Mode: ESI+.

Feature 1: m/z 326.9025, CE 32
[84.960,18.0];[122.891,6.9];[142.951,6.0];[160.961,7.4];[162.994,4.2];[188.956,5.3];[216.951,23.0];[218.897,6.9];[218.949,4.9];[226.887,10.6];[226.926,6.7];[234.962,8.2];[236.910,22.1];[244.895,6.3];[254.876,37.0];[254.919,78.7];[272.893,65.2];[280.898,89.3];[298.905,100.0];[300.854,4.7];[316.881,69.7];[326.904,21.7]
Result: Reads as inorganic or metal-containing ion. Confidence 0.65. The spectrum may be mixed. Eluted at 0.5 min.

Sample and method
Organism or sample type: Homo sapiens
Mass spectrometer: Thermo Q Exactive HF-X Orbitrap
Sample: clinical group: normal semen quality; material: seminal plasma; birth outcome: Live birth; seminal quality: NSQ; chromatography: Reversed phase; Acquity UPLC HSS T3 C18 (100 x 2.1mm, 1.8um)
Dataset: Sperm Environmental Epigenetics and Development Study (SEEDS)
